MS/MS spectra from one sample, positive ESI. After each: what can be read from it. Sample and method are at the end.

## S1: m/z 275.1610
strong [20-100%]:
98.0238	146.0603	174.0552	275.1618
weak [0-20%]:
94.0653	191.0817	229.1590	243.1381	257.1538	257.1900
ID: The ion is C15H24NaO3+. Another ion of the same compound would help confirm this. It comes off at 17.7 min.

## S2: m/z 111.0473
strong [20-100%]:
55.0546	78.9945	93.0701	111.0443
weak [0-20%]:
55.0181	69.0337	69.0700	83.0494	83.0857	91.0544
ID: No formula scored well. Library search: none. It comes off at 17.7 min.

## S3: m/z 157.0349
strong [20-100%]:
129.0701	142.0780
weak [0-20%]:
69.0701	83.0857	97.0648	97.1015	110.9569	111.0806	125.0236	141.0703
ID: Tentative composition C4H13O2S2+. Another ion of the same compound would help confirm this. It comes off at 17.7 min.

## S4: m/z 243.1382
strong [20-100%]:
183.1171 [C14H15+]	197.1328 [C15H17+]	215.1433 [C15H19O+]	226.0813	243.1379 [precursor]
weak [0-20%]:
169.1015 [C13H13+]	187.0755 [C12H11O2+]	201.1275 [C14H17O+]	225.1278 [C16H17O+]	225.1638
ID: The ion is C16H19O2+. It comes off at 17.8 min.

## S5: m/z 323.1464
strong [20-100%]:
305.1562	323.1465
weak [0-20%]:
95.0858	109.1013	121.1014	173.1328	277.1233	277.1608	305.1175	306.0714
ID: Ion C15H24NaO6+, likely [M+Na]+ of C15H24O6; structure open. It comes off at 17.8 min.

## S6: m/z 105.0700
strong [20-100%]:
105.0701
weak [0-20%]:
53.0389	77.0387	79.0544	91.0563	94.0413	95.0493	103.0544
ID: The ion is C8H9+. It comes off at 17.8 min.

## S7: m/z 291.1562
strong [20-100%]:
291.1573 [precursor]
weak [0-20%]:
95.0857 [C7H11+]	107.0857 [C8H11+]	109.1014 [C8H13+]	231.1746	245.1330	245.1537	245.1903	273.1481	273.1851
ID: The ion is C15H24NaO4+. Another ion of the same compound would help confirm this. It comes off at 17.8 min.

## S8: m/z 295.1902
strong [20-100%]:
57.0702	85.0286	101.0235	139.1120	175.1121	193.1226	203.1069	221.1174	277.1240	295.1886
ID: Ranked ion formulas (unconfirmed): C17H27O4+ (score 0.88, explains 74%). If right, neutral C17H26O4, [M+H]+. Assuming C17H27O4+: fragments: 221.1174 C13H17O3+, 193.1226 C12H17O2+, 175.1121 C12H15O+, 139.1120 C9H15O+, 101.0235 C4H5O3+, 85.0286 C4H5O2+, 57.0702 C4H9+. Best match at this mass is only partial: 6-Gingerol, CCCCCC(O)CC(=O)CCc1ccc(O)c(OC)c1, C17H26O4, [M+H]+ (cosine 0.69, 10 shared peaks). It comes off at 17.8 min.

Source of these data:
MS platform: Q Exactive HF
Run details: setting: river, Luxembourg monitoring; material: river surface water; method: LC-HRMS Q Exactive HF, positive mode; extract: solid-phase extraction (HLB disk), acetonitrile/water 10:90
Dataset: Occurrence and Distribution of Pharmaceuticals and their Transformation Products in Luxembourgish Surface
